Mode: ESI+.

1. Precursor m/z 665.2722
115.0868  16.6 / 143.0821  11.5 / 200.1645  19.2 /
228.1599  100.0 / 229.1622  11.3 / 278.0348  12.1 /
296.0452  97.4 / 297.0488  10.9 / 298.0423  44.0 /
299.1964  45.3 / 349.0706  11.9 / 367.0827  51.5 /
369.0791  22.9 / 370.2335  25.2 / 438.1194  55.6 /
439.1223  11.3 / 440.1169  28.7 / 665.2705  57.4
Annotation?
Fragments with one fitting formula: 115.0868 C5H11N2O+. Candidate ion formulas, none certain: C35H41N2O11+ 0.19. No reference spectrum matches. Elutes at 563 s.

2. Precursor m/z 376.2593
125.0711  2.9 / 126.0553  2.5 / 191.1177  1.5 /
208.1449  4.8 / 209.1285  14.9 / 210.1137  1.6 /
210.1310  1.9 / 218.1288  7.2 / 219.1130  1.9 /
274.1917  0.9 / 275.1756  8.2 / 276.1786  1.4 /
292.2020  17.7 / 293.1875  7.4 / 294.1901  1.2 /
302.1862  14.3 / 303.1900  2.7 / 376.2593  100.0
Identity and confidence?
[M+H]+ of C21H33N3O3, probably CC(C)(C)C(=O)Nc1cc(NC(=O)C(C)(C)C)cc(NC(=O)C(C)(C)C)c1. Class: Benzene and substituted derivatives. Elutes at 569 s.
Possible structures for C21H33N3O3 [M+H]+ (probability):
CC(C)(C)C(=O)Nc1cc(NC(=O)C(C)(C)C)cc(NC(=O)C(C)(C)C)c1 0.71
not listed 0.29
Peak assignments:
m/z 125.0711 C6H9N2O+
m/z 126.0553 C6H8NO2+
m/z 191.1177 C11H15N2O+
m/z 208.1449 C11H18N3O+
m/z 209.1285 C11H17N2O2+
m/z 210.1137 C11H16NO3+
m/z 218.1288 C12H16N3O+
m/z 219.1130 C12H15N2O2+
m/z 274.1917 C16H24N3O+
m/z 275.1756 C16H23N2O2+ from *c1cc(NC(=O)C(C)(C)C)cc(NC(=O)C(C)(C)C)c1
m/z 292.2020 C16H26N3O2+ from *Nc1cc(NC(=O)C(C)(C)C)cc(NC(=O)C(C)(C)C)c1
m/z 293.1875 C16H25N2O3+ loss of C5H9N
m/z 302.1862 C17H24N3O2+ loss of C4H10O
m/z 376.2593 C21H34N3O3+ precursor

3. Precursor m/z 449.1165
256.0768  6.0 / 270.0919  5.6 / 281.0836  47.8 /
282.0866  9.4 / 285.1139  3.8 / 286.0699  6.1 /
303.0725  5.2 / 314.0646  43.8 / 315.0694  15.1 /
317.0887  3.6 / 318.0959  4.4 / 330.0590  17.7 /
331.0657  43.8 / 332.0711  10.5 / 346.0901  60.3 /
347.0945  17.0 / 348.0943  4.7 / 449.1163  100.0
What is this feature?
Tentative composition C24H21N2O5S+. Elutes at 566 s.
Peak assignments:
m/z 256.0768 C18H10NO+
m/z 270.0919 C19H12NO+
m/z 285.1139 C17H17O4+
m/z 314.0646 C20H12NOS+
m/z 318.0959 C20H16NOS+
m/z 331.0657 C17H15O5S+
m/z 449.1163 C24H21N2O5S+ precursor

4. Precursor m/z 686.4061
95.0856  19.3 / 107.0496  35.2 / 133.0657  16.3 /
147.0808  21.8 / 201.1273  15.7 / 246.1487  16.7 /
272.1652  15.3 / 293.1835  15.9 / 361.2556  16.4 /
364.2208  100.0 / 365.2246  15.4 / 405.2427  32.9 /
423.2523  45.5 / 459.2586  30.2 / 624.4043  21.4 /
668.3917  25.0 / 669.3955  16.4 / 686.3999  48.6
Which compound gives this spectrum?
Precursor loses H2O to 668.3917. Candidate ion formulas, none certain: C35H61NO10P+ 0.49. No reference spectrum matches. Elutes at 565 s.

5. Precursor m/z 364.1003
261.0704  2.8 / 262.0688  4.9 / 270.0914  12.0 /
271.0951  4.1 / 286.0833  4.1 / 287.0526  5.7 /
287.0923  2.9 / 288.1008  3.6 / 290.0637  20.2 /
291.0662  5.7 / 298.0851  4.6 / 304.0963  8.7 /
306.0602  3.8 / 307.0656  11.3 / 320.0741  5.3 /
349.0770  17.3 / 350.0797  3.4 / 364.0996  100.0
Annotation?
Ion C21H18NO3S+, likely [M+H]+ of C21H17NO3S; structure open. Elutes at 560 s.
Peak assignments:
m/z 262.0688 C17H12NS+
m/z 270.0914 C19H12NO+ loss of C2H6O2S
m/z 287.0526 C19H11OS+ loss of C2H7NO2
m/z 287.0923 C20H15S+ loss of CH3NO3
m/z 288.1008 C19H14NO2+ loss of C2H4OS
m/z 290.0637 C18H12NOS+ loss of C3H6O2
m/z 298.0851 C20H12NO2+ loss of CH6OS
m/z 304.0963 C19H14NO3+ loss of C2H4S
m/z 306.0602 C18H12NO2S+ loss of C3H6O
m/z 320.0741 C19H14NO2S+ loss of C2H4O
m/z 364.0996 C21H18NO3S+ precursor

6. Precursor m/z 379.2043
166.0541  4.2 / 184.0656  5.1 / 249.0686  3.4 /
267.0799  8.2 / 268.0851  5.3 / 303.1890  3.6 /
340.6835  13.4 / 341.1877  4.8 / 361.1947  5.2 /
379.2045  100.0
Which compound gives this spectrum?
Tentative composition C20H31N2O3S+. A better scan would help confirm this. Elutes at 562 s.
Peak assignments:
m/z 166.0541 C5H12NO3S+
m/z 249.0686 C12H13N2O2S+
m/z 267.0799 C12H15N2O3S+
m/z 303.1890 C18H27N2S+ loss of C2H4O3
m/z 341.1877 C17H29N2O3S+ loss of C3H2
m/z 361.1947 C20H29N2O2S+ loss of H2O
m/z 379.2045 C20H31N2O3S+ precursor

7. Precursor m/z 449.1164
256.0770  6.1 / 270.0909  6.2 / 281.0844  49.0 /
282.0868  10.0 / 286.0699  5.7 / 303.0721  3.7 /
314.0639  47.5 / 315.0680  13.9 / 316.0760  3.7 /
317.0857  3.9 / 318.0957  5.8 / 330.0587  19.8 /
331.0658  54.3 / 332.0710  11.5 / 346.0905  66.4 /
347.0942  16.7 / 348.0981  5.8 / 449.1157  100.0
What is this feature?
Tentative composition C24H21N2O5S+. Elutes at 569 s.
Peak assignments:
m/z 270.0909 C19H12NO+
m/z 317.0857 C17H17O4S+
m/z 331.0658 C17H15O5S+
m/z 449.1157 C24H21N2O5S+ precursor

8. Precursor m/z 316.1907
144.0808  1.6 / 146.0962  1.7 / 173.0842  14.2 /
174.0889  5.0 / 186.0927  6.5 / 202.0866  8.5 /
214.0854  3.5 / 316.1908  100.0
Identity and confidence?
Ion C19H26NO3+, likely [M+H]+ of C19H25NO3; structure open. Elutes at 566 s.
Peak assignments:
m/z 144.0808 C10H10N+
m/z 146.0962 C10H12N+
m/z 186.0927 C12H12NO+
m/z 202.0866 C12H12NO2+
m/z 214.0854 C13H12NO2+
m/z 316.1908 C19H26NO3+ precursor

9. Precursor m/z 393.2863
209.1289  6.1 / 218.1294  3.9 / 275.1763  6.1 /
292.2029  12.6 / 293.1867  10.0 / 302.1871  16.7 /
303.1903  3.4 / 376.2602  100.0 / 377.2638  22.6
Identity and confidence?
[M+NH4]+ of C21H33N3O3; a weak lead is CC(C)(C)C(=O)Nc1cc(NC(=O)C(C)(C)C)cc(NC(=O)C(C)(C)C)c1 or something close to it. Class: Benzene and substituted derivatives. Elutes at 572 s.
Possible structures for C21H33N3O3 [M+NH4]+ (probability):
CC(C)(C)C(=O)Nc1cc(NC(=O)C(C)(C)C)cc(NC(=O)C(C)(C)C)c1 0.43
N-[3,5-bis(2-methylbutanoylamino)phenyl]-2-methylbutanamide, CCC(C)C(=O)Nc1cc(NC(=O)C(C)CC)cc(NC(=O)C(C)CC)c1 0.05
not listed 0.52
Peak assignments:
m/z 209.1289 C11H17N2O2+
m/z 275.1763 C16H23N2O2+
m/z 292.2029 C16H26N3O2+
m/z 293.1867 C16H25N2O3+
m/z 376.2602 C21H34N3O3+ loss of NH3

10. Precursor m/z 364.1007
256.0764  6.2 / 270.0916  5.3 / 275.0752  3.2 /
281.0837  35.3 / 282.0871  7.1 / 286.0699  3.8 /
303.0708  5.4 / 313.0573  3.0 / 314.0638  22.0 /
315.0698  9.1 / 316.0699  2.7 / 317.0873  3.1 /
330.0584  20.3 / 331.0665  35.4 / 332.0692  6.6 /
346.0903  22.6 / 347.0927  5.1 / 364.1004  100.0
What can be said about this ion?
Ion C21H18NO3S+, likely [M+H]+ of C21H17NO3S; structure open. Elutes at 574 s.
Peak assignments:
m/z 256.0764 C18H10NO+
m/z 270.0916 C19H12NO+ loss of C2H6O2S
m/z 275.0752 C15H15O3S+ loss of C6H3N
m/z 286.0699 C19H12NS+ loss of C2H6O3
m/z 314.0638 C20H12NOS+ loss of CH6O2
m/z 330.0584 C20H12NO2S+ loss of CH6O
m/z 346.0903 C21H16NO2S+ loss of H2O
m/z 364.1004 C21H18NO3S+ precursor

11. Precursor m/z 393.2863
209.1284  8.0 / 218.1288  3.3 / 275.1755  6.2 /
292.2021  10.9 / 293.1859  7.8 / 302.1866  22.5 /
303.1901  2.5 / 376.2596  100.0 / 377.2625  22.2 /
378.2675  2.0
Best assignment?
[M+NH4]+ of C21H33N3O3; a weak lead is CC(C)(C)C(=O)Nc1cc(NC(=O)C(C)(C)C)cc(NC(=O)C(C)(C)C)c1 or something close to it. Class: Benzene and substituted derivatives. Elutes at 569 s.
Possible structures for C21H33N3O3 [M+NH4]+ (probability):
CC(C)(C)C(=O)Nc1cc(NC(=O)C(C)(C)C)cc(NC(=O)C(C)(C)C)c1 0.43
N-[3,5-bis(2-methylbutanoylamino)phenyl]-2-methylbutanamide, CCC(C)C(=O)Nc1cc(NC(=O)C(C)CC)cc(NC(=O)C(C)CC)c1 0.05
not listed 0.52
Peak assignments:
m/z 209.1284 C11H17N2O2+
m/z 275.1755 C16H23N2O2+
m/z 292.2021 C16H26N3O2+
m/z 293.1859 C16H25N2O3+
m/z 376.2596 C21H34N3O3+ loss of NH3

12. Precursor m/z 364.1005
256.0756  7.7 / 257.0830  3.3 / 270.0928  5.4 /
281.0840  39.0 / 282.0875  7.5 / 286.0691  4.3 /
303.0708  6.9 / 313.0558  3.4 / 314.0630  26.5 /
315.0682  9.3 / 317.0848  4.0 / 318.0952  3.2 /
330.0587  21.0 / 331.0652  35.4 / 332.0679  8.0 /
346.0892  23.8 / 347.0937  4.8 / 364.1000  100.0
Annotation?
Ion C21H18NO3S+, likely [M+H]+ of C21H17NO3S; structure open. Elutes at 576 s.
Peak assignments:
m/z 256.0756 C18H10NO+
m/z 286.0691 C19H12NS+ loss of C2H6O3
m/z 314.0630 C20H12NOS+ loss of CH6O2
m/z 318.0952 C20H16NOS+ loss of CH2O2
m/z 330.0587 C20H12NO2S+ loss of CH6O
m/z 346.0892 C21H16NO2S+ loss of H2O
m/z 364.1000 C21H18NO3S+ precursor

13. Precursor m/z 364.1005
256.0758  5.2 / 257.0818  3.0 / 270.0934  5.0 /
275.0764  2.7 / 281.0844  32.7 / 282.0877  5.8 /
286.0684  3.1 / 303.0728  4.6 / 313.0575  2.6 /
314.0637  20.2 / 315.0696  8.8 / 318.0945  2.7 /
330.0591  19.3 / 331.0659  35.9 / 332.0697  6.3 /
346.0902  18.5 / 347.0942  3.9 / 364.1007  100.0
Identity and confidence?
Ion C21H18NO3S+, likely [M+H]+ of C21H17NO3S; structure open. Elutes at 573 s.
Peak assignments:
m/z 256.0758 C18H10NO+
m/z 275.0764 C15H15O3S+ loss of C6H3N
m/z 286.0684 C19H12NS+ loss of C2H6O3
m/z 314.0637 C20H12NOS+ loss of CH6O2
m/z 318.0945 C20H16NOS+ loss of CH2O2
m/z 330.0591 C20H12NO2S+ loss of CH6O
m/z 346.0902 C21H16NO2S+ loss of H2O
m/z 364.1007 C21H18NO3S+ precursor

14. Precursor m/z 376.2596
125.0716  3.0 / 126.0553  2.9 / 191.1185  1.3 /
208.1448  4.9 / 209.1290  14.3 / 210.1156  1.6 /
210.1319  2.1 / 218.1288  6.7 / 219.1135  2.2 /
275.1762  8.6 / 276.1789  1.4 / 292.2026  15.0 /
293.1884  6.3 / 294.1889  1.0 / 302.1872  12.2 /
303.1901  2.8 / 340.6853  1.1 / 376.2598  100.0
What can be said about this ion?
[M+H]+ of C21H33N3O3, probably CC(C)(C)C(=O)Nc1cc(NC(=O)C(C)(C)C)cc(NC(=O)C(C)(C)C)c1. Class: Benzene and substituted derivatives. Elutes at 567 s.
Possible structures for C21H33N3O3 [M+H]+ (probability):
CC(C)(C)C(=O)Nc1cc(NC(=O)C(C)(C)C)cc(NC(=O)C(C)(C)C)c1 0.71
not listed 0.29
Peak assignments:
m/z 125.0716 C6H9N2O+
m/z 126.0553 C6H8NO2+
m/z 191.1185 C11H15N2O+
m/z 208.1448 C11H18N3O+
m/z 209.1290 C11H17N2O2+
m/z 218.1288 C12H16N3O+
m/z 219.1135 C12H15N2O2+
m/z 275.1762 C16H23N2O2+ from *c1cc(NC(=O)C(C)(C)C)cc(NC(=O)C(C)(C)C)c1
m/z 292.2026 C16H26N3O2+ from *Nc1cc(NC(=O)C(C)(C)C)cc(NC(=O)C(C)(C)C)c1
m/z 302.1872 C17H24N3O2+ loss of C4H10O
m/z 376.2598 C21H34N3O3+ precursor

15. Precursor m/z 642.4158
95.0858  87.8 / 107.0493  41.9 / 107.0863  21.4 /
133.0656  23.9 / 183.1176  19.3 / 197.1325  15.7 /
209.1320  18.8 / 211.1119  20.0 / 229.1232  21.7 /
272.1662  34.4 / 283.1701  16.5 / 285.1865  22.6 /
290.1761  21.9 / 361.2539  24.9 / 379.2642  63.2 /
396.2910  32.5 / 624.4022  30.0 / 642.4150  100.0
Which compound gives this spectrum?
Precursor loses H2O to 624.4022. Candidate ion formulas, none certain: C34H61NO8P+ 0.71; C41H56NO5+ 0.24. The first would be C34H60NO8P as [M+H]+. Under C34H61NO8P+: peaks explained: 624.4022 C34H59NO7P+, 396.2910 C19H43NO5P+, 379.2642 C19H40O5P+, 290.1761 C17H24NO3+, 285.1865 C19H25O2+, 272.1662 C17H22NO2+, 229.1232 C15H17O2+, 183.1176 C14H15+, 133.0656 C9H9O+, 107.0863 C8H11+, 107.0493 C7H7O+, 95.0858 C7H11+. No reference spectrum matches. Elutes at 572 s.

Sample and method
Source: Burkholderia
Instrument: impact
Time: 24 h
Medium: LB
Extract: ethyl acetate
Strain: Burkholderia multivorans CF-1
Title: Burkholderia trimethoprim LB
Repository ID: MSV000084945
